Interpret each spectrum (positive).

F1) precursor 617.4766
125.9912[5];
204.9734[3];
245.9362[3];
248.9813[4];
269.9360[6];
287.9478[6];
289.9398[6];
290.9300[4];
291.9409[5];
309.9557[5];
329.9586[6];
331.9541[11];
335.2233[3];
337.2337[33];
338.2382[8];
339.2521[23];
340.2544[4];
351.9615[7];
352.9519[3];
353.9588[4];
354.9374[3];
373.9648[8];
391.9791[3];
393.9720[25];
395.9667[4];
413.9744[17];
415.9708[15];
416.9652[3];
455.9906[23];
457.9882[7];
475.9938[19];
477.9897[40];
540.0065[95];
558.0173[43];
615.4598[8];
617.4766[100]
Tentative composition C36H66NaO6+. A better scan would help confirm this. Much of the strong signal is not assigned to this ion. RT 577 s.

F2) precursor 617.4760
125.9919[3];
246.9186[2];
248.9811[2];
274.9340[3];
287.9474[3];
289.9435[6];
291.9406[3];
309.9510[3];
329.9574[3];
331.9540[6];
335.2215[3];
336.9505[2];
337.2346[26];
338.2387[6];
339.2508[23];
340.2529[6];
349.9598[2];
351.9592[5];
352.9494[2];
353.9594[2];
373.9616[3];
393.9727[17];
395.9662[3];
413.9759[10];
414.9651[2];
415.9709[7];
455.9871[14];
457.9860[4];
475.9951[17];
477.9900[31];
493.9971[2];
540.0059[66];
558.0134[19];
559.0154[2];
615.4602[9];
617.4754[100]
Tentative composition C36H66NaO6+. A better scan would help confirm this. Much of the strong signal is not assigned to this ion. RT 576 s.

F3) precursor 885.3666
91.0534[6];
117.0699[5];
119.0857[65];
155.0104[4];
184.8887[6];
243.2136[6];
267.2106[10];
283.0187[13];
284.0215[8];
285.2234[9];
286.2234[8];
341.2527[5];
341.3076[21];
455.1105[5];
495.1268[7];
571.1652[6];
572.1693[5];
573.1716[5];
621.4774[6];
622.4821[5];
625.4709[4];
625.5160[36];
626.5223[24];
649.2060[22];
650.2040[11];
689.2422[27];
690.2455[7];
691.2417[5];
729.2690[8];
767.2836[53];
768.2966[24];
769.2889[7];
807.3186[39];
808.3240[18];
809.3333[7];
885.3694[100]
Mass differences fit C6H6 to 807.3186. Fragments with one fitting formula: 119.0857 C9H11+, 117.0699 C9H9+. Formula: undetermined. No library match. RT 574 s.

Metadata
Sample origin: Homo sapiens
Instrument: maXis
Study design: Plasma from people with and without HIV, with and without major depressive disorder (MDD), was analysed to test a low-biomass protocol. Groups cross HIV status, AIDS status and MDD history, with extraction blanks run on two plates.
Clinical group: HIV+, Current MDD
Mdd onset: Before HIV
Material: blood plasma
Project: HNRC Plasma Samples - HIV+ and Control Patients - U19
